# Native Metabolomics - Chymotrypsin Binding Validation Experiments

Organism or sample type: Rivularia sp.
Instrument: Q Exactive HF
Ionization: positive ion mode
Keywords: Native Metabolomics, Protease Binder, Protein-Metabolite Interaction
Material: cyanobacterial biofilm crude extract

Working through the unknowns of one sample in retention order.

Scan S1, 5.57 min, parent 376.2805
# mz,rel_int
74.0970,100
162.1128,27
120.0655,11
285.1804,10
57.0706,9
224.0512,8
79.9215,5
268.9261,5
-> Tentative formulas, best first: C18H38N3O5+, score 0.51. Under C18H38N3O5+: assigned ions: 162.1128 C7H16NO3+, 120.0655 C4H10NO3+, 74.0970 C4H12N+, 57.0706 C4H9+.

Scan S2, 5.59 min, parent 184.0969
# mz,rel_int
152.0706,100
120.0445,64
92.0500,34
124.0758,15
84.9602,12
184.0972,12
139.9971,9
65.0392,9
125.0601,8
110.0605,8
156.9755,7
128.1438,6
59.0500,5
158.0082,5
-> Ion C9H14NO3+, likely [M+H]+ of C9H13NO3; structure open.
Peaks: 59.0500 C3H7O+ | 65.0392 C5H5+ | 92.0500 C6H6N+ (loss of C3H8O3) | 110.0605 C6H8NO+ (loss of C3H6O2) | 120.0445 C7H6NO+ (loss of C2H8O2) | 124.0758 C7H10NO+ (loss of C2H4O2) | 125.0601 C7H9O2+ (loss of C2H5NO) | 152.0706 C8H10NO2+ (loss of CH4O) | 184.0972 C9H14NO3+ (precursor)

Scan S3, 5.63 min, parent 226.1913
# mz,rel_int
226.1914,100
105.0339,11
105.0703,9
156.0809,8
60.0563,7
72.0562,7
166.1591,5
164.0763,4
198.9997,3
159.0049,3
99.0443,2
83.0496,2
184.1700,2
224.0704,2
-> Small ions: 166.1591 C11H20N+, 83.0496 C5H7O+, 72.0562 C2H6N3+.

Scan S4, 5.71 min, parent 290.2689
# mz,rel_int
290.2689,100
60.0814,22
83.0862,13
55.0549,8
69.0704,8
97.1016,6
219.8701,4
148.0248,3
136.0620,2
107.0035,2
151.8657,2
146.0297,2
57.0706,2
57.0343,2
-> Ion C16H36NO3+, likely [M]+ of C16H36NO3; structure open.
Structure candidates for C16H36NO3 [M]+, most likely first: C[N+](C)(C)CCCCCCCCCCOCC(O)CO (in silico) (15%) | C[N+](C)(C)CC(O)COCCCCCCCCCCO (in silico) (8%) | not listed (77%)
Peaks: 55.0549 C4H7+ | 57.0343 C3H5O+ | 57.0706 C4H9+ | 60.0814 C3H10N+ | 69.0704 C5H9+ | 83.0862 C6H11+ | 97.1016 C7H13+ | 290.2689 C16H36NO3+ (precursor)

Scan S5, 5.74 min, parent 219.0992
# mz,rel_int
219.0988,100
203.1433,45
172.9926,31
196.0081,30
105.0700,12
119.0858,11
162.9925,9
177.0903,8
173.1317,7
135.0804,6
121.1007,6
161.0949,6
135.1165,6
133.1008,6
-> Composition C11H16NaO3+; not identified further. Another ion of the same compound would help confirm this.

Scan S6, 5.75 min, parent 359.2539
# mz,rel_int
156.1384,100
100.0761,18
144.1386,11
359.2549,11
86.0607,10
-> Tentative formulas, best first: C18H35N2O5+, score 0.85. If right, neutral C18H34N2O5, [M+H]+. Under C18H35N2O5+: peaks explained: 156.1384 C9H18NO+, 144.1386 C8H18NO+, 100.0761 C5H10NO+, 86.0607 C4H8NO+.

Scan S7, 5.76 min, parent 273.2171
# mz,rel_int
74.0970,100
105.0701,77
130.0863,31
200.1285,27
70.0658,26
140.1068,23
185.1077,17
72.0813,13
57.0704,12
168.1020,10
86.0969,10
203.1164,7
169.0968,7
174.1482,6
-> Tentative formulas, best first: C14H29N2O3+, score 0.79. If right, neutral C14H28N2O3, [M+H]+. Under C14H29N2O3+: fragment formulas: 200.1285 C10H18NO3+, 140.1068 C8H14NO+, 130.0863 C6H12NO2+, 105.0701 C8H9+, 86.0969 C5H12N+, 74.0970 C4H12N+, 72.0813 C4H10N+, 70.0658 C4H8N+, 57.0704 C4H9+.

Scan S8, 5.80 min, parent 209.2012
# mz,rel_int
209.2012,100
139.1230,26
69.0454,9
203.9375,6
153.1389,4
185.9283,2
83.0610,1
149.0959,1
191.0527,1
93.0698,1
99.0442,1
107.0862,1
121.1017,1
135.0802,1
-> Ion C13H25N2+, likely [M]+ of C13H25N2; structure open.
Structure candidates for C13H25N2 [M]+, most likely first: 1,3-dipentylimidazol-1-ium, CCCCCn1cc[n+](CCCCC)c1 (45%) | 1,3-bis(3-methylbutyl)imidazol-1-ium, CC(C)CCn1cc[n+](CCC(C)C)c1 (4%) | not listed (51%)
Peaks: 69.0454 C3H5N2+ | 83.0610 C4H7N2+ | 93.0698 C7H9+ | 107.0862 C8H11+ | 121.1017 C9H13+ (loss of C4H12N2) | 139.1230 C8H15N2+ (loss of C5H10) | 153.1389 C9H17N2+ (loss of C4H8) | 209.2012 C13H25N2+ (precursor)

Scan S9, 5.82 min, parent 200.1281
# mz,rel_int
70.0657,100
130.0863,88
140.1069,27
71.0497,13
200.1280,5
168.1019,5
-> Ion C10H18NO3+, likely [M+H]+ of C10H17NO3; structure open. Class: Carboxylic acids and derivatives.
Peaks: 70.0657 C4H8N+ | 71.0497 C4H7O+ | 130.0863 C6H12NO2+ (loss of C4H6O) | 140.1069 C8H14NO+ (loss of C2H4O2) | 168.1019 C9H14NO2+ (loss of CH4O) | 200.1280 C10H18NO3+ (precursor)

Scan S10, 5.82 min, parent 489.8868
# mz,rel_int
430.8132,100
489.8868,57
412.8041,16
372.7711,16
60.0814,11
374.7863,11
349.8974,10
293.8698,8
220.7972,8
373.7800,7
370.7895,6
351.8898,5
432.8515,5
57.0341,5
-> Likely inorganic or metal-containing ion.

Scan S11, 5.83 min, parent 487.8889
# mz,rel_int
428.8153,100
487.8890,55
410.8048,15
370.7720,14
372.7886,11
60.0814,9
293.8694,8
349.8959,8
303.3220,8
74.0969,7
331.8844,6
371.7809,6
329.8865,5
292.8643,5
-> Likely inorganic or metal-containing ion.

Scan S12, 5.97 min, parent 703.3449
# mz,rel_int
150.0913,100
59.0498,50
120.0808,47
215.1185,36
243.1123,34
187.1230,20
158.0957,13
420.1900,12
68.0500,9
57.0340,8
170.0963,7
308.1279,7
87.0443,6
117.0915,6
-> Small ions: 150.0913 C9H12NO+, 120.0808 C8H10N+, 117.0915 C6H13O2+, 87.0443 C4H7O2+, 68.0500 C4H6N+, 59.0498 C3H7O+, 57.0340 C3H5O+.

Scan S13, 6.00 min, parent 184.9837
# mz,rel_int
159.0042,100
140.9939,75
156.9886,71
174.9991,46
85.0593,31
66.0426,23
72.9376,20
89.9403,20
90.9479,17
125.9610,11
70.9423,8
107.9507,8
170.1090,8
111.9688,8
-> Mass differences fit CO to 156.9886, CO2 to 140.9939.

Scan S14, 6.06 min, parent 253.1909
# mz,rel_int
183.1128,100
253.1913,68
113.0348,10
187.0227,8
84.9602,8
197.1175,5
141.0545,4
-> Tentative composition C14H25N2O2+.
Structure candidates for C14H24N2O2 [M+H]+, most likely first: 3,6-bis(3-methylbutoxy)pyridazine, CC(C)CCOc1ccc(OCCC(C)C)nn1 (10%) | not listed (90%)
Peaks: 113.0348 C4H5N2O2+ | 183.1128 C9H15N2O2+ (loss of C5H10) | 253.1913 C14H25N2O2+ (precursor)

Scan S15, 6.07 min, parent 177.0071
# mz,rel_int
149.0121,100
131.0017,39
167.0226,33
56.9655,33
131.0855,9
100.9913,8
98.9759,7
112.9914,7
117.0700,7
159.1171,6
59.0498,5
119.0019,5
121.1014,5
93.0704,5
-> Reads as calcium adduct ion (CaC4H9O5+).

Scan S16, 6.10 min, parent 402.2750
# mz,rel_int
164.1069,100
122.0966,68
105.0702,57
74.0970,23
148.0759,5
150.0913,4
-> Tentative formulas, best first: C23H36N3O3+, score 0.89. If right, neutral C23H35N3O3, [M+H]+. Under C23H36N3O3+: fragments: 164.1069 C10H14NO+, 150.0913 C9H12NO+, 148.0759 C9H10NO+, 122.0966 C8H12N+, 105.0702 C8H9+, 74.0970 C4H12N+.

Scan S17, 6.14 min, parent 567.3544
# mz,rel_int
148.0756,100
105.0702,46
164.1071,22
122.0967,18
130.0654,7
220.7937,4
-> Small ions: 164.1071 C10H14NO+, 148.0756 C9H10NO+, 130.0654 C9H8N+, 122.0967 C8H12N+, 105.0702 C8H9+.

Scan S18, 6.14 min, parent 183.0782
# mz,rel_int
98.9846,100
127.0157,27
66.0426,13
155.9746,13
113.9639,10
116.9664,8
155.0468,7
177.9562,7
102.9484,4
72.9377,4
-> [M+H]+ of C6H15O4P; best candidate, uncertain: Triethyl phosphate, CCOP(=O)(OCC)OCC. Class: Organic phosphoric acids and derivatives.
Structure candidates for C6H15O4P [M+H]+, most likely first: Triethyl phosphate, CCOP(=O)(OCC)OCC (68%) | not listed (32%)
Peaks: 98.9846 H4O4P+ (loss of C6H12) | 127.0157 C2H8O4P+ (loss of C4H8) | 155.0468 C4H12O4P+ (loss of C2H4)

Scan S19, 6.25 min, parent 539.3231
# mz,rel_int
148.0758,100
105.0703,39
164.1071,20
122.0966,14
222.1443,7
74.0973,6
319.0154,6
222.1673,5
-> Small ions: 164.1071 C10H14NO+, 148.0758 C9H10NO+, 122.0966 C8H12N+, 105.0703 C8H9+.

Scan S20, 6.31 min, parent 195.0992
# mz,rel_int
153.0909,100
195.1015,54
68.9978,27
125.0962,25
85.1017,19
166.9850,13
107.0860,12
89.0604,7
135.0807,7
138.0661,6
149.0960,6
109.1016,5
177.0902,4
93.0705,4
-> Small ions: 138.0661 C6H8N3O+, 125.0962 C8H13O+, 109.1016 C8H13+, 89.0604 C4H9O2+, 85.1017 C6H13+. Tentative formulas, best first: C9H16NaO3+, score 0.20.

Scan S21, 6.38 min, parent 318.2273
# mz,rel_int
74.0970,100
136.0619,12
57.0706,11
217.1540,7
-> Tentative formulas, best first: C16H32NO5+, score 0.54. If right, neutral C16H31NO5, [M+H]+. Under C16H32NO5+: main product ions: 74.0970 C4H12N+, 57.0706 C4H9+.

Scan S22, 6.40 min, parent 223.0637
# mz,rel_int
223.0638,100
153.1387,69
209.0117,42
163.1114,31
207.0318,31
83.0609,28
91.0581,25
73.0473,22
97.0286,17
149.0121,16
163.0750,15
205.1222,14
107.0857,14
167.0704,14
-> Small ions: 107.0857 C8H11+, 83.0609 C4H7N2+.

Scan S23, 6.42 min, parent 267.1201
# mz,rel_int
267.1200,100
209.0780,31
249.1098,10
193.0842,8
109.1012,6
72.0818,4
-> Tentative composition C12H20NaO5+.
Peaks: 109.1012 C8H13+ | 193.0842 C9H14NaO3+ (loss of C3H6O2) | 209.0780 C9H14NaO4+ (loss of C3H6O) | 249.1098 C12H18NaO4+ (loss of H2O) | 267.1200 C12H20NaO5+ (precursor)

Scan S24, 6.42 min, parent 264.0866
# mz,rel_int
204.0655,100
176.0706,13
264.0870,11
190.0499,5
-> Ion C13H14NO5+, likely [M+H]+ of C13H13NO5; structure open.
Structure candidates for C13H13NO5 [M+H]+, most likely first: (5-methoxy-1-methyl-4,7-dioxoindol-3-yl)methyl acetate, COC1=CC(=O)c2c(c(COC(C)=O)cn2C)C1=O (8%) | (5-methoxy-1-methyl-4,7-dioxoindol-2-yl)methyl acetate, COC1=CC(=O)c2c(cc(COC(C)=O)n2C)C1=O (5%) | not listed (87%)
Peaks: 176.0706 C10H10NO2+ (loss of C3H4O3) | 190.0499 C10H8NO3+ (loss of C3H6O2) | 204.0655 C11H10NO3+ (loss of C2H4O2) | 264.0870 C13H14NO5+ (precursor)

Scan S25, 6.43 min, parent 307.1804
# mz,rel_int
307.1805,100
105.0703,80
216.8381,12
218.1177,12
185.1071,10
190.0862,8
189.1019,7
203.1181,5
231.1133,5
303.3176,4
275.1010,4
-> Tentative composition C20H23N2O+.
Peaks: 105.0703 C8H9+ | 185.1071 C12H13N2+ | 189.1019 C11H13N2O+ | 203.1181 C12H15N2O+ | 307.1805 C20H23N2O+ (precursor)

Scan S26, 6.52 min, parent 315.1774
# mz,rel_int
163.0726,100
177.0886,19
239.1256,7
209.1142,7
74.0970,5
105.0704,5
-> Small ions: 74.0970 C4H12N+.

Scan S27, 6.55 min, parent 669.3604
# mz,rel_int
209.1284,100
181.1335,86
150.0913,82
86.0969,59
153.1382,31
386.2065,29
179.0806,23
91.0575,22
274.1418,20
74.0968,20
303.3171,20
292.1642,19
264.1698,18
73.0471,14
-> Small ions: 150.0913 C9H12NO+, 86.0969 C5H12N+, 74.0968 C4H12N+.

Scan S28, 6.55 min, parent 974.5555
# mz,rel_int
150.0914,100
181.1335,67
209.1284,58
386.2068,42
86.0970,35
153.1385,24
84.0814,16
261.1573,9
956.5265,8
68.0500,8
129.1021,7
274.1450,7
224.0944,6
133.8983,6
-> Small ions: 150.0914 C9H12NO+, 86.0970 C5H12N+, 84.0814 C5H10N+, 68.0500 C4H6N+.

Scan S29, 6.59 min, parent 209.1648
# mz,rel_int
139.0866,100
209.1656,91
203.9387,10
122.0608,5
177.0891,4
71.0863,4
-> Ion C12H21N2O+, likely [M+H]+ of C12H20N2O; structure open.
Peaks: 71.0863 C5H11+ | 122.0608 C7H8NO+ (loss of C5H13N) | 139.0866 C7H11N2O+ (loss of C5H10) | 209.1656 C12H21N2O+ (precursor)
